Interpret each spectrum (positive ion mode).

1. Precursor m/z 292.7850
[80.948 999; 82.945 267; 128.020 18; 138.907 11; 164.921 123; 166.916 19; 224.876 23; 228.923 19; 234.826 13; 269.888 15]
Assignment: Likely inorganic or metal-containing ion. Confidence 0.80. Observed at 0.8 min.

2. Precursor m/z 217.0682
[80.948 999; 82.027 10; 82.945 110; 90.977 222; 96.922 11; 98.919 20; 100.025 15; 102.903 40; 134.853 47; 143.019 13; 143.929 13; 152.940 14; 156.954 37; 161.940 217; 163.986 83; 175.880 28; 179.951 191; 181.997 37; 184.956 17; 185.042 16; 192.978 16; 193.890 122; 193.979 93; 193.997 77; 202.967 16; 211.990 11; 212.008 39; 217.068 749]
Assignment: Likely inorganic or metal-containing ion. Confidence 0.80. Observed at 0.8 min.

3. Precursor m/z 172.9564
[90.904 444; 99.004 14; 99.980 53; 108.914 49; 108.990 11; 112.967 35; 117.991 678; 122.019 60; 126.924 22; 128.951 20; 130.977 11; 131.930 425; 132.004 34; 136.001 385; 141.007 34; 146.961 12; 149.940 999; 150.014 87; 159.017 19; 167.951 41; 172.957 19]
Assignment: Likely inorganic or metal-containing ion. Confidence 0.80. Observed at 0.8 min.

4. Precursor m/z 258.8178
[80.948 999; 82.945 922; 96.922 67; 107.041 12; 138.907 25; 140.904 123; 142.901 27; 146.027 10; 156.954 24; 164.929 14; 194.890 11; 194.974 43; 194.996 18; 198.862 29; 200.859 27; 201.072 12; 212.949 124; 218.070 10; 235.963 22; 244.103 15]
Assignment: Likely inorganic or metal-containing ion. Confidence 0.80. Observed at 0.8 min.

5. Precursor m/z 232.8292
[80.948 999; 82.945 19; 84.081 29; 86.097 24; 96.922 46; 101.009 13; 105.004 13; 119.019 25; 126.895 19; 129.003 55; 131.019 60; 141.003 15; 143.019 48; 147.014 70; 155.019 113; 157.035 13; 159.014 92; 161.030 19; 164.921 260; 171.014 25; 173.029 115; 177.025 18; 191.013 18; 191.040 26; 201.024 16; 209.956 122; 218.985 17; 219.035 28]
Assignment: Likely inorganic or metal-containing ion. A better scan would help confirm this. Confidence 0.78. Observed at 0.8 min.

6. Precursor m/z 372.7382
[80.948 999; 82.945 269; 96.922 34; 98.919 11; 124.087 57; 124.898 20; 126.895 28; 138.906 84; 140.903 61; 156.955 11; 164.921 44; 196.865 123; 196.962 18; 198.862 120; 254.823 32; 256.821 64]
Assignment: Likely inorganic or metal-containing ion. Confidence 0.80. Observed at 0.8 min.

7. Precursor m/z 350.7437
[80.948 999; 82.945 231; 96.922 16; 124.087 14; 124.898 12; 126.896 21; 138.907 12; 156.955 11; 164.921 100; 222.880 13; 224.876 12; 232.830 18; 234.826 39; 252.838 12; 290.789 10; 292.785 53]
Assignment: Likely inorganic or metal-containing ion. Confidence 0.80. Observed at 0.9 min.

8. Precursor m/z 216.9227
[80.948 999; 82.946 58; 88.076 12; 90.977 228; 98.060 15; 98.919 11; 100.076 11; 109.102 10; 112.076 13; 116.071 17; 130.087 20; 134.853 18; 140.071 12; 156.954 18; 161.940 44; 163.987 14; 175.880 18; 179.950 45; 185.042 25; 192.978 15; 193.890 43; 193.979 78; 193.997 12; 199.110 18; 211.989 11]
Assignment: Reads as salt cluster ion (C2O2ClF3Na3+). Confidence 0.97. Observed at 0.9 min.

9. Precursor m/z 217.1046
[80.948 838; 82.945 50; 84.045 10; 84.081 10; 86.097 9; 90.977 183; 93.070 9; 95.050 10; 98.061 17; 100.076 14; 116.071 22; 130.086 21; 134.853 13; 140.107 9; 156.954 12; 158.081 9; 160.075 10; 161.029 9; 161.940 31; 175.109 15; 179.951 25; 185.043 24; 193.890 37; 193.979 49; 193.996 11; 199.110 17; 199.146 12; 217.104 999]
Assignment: Likely inorganic or metal-containing ion. Confidence 0.80. Observed at 0.9 min.

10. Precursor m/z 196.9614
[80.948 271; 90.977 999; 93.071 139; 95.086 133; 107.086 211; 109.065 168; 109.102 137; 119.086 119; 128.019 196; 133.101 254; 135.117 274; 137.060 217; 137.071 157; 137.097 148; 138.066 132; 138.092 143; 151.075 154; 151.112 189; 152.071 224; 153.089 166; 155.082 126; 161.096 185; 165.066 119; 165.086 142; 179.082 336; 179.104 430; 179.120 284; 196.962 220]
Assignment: Likely inorganic or metal-containing ion. A better scan would help confirm this. Confidence 0.78. Observed at 1.0 min.

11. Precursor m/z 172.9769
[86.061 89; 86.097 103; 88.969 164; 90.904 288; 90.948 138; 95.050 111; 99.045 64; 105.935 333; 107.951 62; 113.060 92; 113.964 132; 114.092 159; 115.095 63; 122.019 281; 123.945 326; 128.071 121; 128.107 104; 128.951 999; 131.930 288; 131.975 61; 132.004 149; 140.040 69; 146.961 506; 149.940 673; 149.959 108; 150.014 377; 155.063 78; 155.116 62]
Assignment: Likely inorganic or metal-containing ion. Confidence 0.80. Observed at 1.0 min.

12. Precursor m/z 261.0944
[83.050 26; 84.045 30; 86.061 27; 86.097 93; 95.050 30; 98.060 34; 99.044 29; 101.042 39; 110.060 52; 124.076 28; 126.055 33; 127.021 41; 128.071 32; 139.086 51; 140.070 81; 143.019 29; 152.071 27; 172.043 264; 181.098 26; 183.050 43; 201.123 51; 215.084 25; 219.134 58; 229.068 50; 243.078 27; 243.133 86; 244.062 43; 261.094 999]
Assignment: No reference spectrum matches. Formula: undetermined. Neutral losses: CH4O to 229.068. By mass alone: 152.071 C8H10NO2+, 140.070 C7H10NO2+, 139.086 C7H11N2O+, 128.071 C6H10NO2+, 126.055 C6H8NO2+, 124.076 C7H10NO+, 110.060 C6H8NO+, 99.044 C5H7O2+, 98.060 C5H8NO+, 95.050 C6H7O+. Observed at 1.0 min.

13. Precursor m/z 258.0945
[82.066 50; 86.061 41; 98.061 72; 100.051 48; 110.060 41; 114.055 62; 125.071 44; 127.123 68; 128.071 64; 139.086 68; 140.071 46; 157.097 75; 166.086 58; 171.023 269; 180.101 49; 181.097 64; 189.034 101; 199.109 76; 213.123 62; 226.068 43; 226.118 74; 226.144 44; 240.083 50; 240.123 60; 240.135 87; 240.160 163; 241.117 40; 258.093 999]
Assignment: Composition C9H17NNaO6+; not identified further. Another ion of the same compound would help confirm this. Observed at 1.0 min.

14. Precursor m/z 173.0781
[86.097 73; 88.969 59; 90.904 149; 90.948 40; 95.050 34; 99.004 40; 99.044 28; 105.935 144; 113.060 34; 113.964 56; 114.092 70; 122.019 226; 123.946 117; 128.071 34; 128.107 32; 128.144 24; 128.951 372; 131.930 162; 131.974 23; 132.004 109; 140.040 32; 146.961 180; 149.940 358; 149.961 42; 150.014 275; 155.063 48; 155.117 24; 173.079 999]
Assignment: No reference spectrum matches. Formula: undetermined. By mass alone: 128.071 C6H10NO2+, 99.044 C5H7O2+. Observed at 1.0 min.

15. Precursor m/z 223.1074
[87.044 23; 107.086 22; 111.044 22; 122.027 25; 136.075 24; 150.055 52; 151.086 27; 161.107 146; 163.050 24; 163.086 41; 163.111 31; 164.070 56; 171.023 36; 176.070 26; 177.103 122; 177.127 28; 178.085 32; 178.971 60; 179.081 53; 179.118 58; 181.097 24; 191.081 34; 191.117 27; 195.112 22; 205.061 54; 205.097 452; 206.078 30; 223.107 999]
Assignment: Likely formula C11H14N2O3 ([M+H]+, ion C11H15N2O3+). Confidence 0.76. Observed at 1.0 min.
Peak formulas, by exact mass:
m/z 223.107 precursor
m/z 205.097 C11H13N2O2+ (loss of H2O)
m/z 195.112 C10H15N2O2+ (loss of CO)
m/z 191.081 C10H11N2O2+ (loss of CH4O)
m/z 181.097 C9H13N2O2+ (loss of C2H2O)
m/z 179.118 C10H15N2O+ (loss of CO2)
m/z 179.081 C9H11N2O2+ (loss of C2H4O)
m/z 177.103 C10H13N2O+ (loss of CH2O2)
m/z 176.070 C10H10NO2+ (loss of CH5NO)
m/z 164.070 C9H10NO2+ (loss of C2H5NO)
m/z 163.086 C9H11N2O+ (loss of C2H4O2)
m/z 163.050 C8H7N2O2+ (loss of C3H8O)
m/z 151.086 C8H11N2O+ (loss of C3H4O2)
m/z 150.055 C8H8NO2+ (loss of C3H7NO)
m/z 136.075 C8H10NO+ (loss of C3H5NO2)
m/z 111.044 C6H7O2+
m/z 107.086 C8H11+
m/z 87.044 C4H7O2+

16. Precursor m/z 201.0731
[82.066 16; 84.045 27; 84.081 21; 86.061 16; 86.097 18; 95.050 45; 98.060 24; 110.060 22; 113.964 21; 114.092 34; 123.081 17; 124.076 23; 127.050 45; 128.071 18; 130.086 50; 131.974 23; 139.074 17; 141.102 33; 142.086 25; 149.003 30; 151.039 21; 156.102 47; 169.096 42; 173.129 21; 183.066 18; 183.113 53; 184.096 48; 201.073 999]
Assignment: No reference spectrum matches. Formula: undetermined. By mass alone: 128.071 C6H10NO2+, 127.050 C5H7N2O2+, 124.076 C7H10NO+. Observed at 1.0 min.

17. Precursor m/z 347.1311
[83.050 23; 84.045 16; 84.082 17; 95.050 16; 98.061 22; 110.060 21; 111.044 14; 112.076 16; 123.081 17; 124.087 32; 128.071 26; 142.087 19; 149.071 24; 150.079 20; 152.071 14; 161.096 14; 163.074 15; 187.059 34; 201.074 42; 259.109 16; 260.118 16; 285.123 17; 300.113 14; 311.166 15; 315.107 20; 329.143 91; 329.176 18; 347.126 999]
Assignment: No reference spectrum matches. Formula: undetermined. Neutral losses: C6H10O4 to 201.074. By mass alone: 152.071 C8H10NO2+, 142.087 C7H12NO2+, 124.087 C6H10N3+, 112.076 C6H10NO+, 111.044 C6H7O2+, 110.060 C6H8NO+, 98.061 C5H8NO+, 95.050 C6H7O+. Observed at 1.0 min.

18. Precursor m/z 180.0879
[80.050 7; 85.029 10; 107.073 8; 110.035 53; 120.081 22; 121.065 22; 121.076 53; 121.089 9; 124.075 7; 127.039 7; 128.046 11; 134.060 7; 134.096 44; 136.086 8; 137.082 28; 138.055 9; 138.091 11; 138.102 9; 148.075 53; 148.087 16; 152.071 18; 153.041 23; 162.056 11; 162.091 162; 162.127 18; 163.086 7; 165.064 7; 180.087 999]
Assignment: Ion formula probably C7H10N5O+. A better scan would help confirm this. Observed at 1.0 min.

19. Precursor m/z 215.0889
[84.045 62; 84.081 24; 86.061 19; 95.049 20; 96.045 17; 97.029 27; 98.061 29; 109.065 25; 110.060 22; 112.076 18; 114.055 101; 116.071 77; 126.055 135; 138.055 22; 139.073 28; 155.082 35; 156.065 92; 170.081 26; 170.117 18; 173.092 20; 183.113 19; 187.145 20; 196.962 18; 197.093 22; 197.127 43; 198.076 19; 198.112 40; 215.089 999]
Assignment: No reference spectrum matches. Formula: undetermined. By mass alone: 170.081 C8H12NO3+, 156.065 C7H10NO3+, 155.082 C7H11N2O2+, 138.055 C7H8NO2+, 112.076 C6H10NO+, 110.060 C6H8NO+, 96.045 C5H6NO+. Observed at 1.0 min.

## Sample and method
Source given for the study: environmental samples
Acquired on: Q Exactive
Preparation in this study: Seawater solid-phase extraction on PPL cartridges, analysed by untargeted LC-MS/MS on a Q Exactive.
Extract: PPL solid-phase extraction
Material: coastal sea water DOM
Study: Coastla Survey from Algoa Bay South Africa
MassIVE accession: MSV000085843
